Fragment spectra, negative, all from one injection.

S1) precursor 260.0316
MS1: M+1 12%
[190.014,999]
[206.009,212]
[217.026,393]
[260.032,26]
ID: Neutral losses: HNCO to 217.026. Ranked ion formulas (unconfirmed): C9H11NO6P-, score 0.77. Top candidate: [M-H]- of C9H12NO6P. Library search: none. Retention time: 23.3 min. CE 35.

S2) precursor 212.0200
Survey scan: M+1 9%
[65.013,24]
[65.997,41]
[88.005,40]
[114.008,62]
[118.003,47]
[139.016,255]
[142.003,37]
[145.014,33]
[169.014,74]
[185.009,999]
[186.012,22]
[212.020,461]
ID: Neutral losses: HCN to 185.009. Ranked ion formulas (unconfirmed): C8H6NO6-, score 0.94. Top candidate: [M-H]- of C8H7NO6. Under C8H6NO6-: main product ions: 185.009 C7H5O6-, 169.014 C7H5O5-, 88.005 C2H2NO3-, 65.997 C3NO-. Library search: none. Retention time: 23.5 min. CE 35.

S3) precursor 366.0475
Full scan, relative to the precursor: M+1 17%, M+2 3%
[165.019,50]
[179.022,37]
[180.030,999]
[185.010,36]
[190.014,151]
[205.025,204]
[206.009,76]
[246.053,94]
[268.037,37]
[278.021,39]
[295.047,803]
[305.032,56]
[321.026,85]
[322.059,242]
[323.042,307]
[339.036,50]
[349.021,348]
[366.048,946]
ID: Neutral losses: NH3 to 349.021, HNCO to 323.042, CO2 to 322.059, C6H8O6 to 190.014. Ranked ion formulas (unconfirmed): C15H13ClN3O6-, score 0.17. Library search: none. Retention time: 23.4 min. CE 35.

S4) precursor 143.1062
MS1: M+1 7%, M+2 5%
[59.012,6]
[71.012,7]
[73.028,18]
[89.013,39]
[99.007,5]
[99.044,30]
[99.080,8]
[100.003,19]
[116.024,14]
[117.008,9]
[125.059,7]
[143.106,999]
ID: Low-mass fragments fit 73.028 C3H5O2-, 71.012 C3H3O2-, 59.012 C2H3O2-. Formula: undetermined. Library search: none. Retention time: 23.5 min. CE 35.

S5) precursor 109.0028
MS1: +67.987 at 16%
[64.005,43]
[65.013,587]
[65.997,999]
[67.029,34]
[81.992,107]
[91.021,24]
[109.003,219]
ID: Neutral losses: HCN to 81.992, HNCO to 65.997, CO2 to 65.013. Formula: undetermined. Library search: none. Retention time: 23.5 min. CE 35.

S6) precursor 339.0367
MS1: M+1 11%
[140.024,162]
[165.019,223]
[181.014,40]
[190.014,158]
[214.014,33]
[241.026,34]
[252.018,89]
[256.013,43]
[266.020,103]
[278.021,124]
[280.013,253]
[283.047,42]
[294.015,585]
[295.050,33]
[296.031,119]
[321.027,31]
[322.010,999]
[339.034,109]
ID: Neutral losses: NH3 to 322.010, HNCO to 296.031, CH3NO to 294.015. Formula: undetermined. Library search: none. Retention time: 23.3 min. CE 35.

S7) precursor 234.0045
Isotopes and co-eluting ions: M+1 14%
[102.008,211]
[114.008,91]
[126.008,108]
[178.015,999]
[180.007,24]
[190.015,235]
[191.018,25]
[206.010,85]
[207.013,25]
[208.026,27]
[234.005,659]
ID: Tentative composition C10H4NO6-. Estimated probability 0.61. Retention time: 23.5 min. CE 35.

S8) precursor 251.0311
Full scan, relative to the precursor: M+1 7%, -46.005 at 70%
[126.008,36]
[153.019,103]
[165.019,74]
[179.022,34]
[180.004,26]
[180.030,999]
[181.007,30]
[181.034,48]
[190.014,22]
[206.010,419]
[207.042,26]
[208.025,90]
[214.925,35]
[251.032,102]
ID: Neutral losses: CH3NO to 206.010. Ranked ion formulas (unconfirmed): C10H7N2O6-, score 0.77. Under C10H7N2O6-: fragments: 208.025 C9H6NO5-, 180.030 C8H6NO4-, 165.019 C8H5O4-, 153.019 C7H5O4-. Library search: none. Retention time: 23.4 min. CE 35.

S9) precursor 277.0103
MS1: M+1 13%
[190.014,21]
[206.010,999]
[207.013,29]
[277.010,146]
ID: Ranked ion formulas (unconfirmed): C9H10O8P-, score 0.68. Top candidate: [M-H]- of C9H11O8P. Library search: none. Retention time: 23.6 min. CE 35.

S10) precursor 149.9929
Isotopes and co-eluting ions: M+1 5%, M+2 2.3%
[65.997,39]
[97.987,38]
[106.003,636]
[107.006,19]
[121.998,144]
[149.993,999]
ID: Neutral losses: CO to 121.998, CO2 to 106.003. Formula: undetermined. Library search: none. Retention time: 23.5 min. CE 35.

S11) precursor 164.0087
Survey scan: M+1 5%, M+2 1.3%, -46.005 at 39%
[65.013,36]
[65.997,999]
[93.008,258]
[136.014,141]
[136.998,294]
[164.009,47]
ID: Reads as magnesium adduct ion (MgC5H4N2O3-). Estimated probability 0.56. Retention time: 23.7 min. CE 35.

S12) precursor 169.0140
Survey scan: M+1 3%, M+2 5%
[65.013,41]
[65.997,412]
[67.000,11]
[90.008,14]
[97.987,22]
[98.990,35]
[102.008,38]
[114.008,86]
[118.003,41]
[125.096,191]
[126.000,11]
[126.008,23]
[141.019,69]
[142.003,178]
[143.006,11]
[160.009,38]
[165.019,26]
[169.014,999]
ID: Reads as magnesium adduct ion (MgC7H3N3O-). Estimated probability 0.65. Retention time: 23.4 min. CE 35.

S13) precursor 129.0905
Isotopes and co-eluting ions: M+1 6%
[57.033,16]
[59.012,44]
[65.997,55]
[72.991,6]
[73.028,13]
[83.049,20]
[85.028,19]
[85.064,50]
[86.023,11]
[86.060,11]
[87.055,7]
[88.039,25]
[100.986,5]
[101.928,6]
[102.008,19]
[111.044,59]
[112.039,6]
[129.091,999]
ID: Neutral losses: C2H6O to 83.049, C4H8 to 73.028. Low-mass fragments fit 87.055 C3H7N2O-, 86.060 C4H8NO-, 73.028 C3H5O2-, 59.012 C2H3O2-, 57.033 C3H5O-. Formula: undetermined. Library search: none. Retention time: 23.3 min. CE 35.

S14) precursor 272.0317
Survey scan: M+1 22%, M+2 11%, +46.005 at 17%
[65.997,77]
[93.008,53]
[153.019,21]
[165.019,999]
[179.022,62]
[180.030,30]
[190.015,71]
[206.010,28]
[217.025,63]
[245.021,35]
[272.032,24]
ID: Ranked ion formulas (unconfirmed): C10H11NO6P-, score 0.26. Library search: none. Retention time: 23.4 min. CE 35.

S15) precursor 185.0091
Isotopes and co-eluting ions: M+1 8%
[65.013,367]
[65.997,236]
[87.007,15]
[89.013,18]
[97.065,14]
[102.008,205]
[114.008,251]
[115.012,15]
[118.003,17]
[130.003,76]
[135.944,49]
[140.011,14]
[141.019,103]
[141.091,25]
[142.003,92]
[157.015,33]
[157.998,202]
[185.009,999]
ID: Neutral losses: HCN to 157.998, HNCO to 142.003, CO2 to 141.019. Formula: undetermined. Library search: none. Retention time: 23.6 min. CE 35.

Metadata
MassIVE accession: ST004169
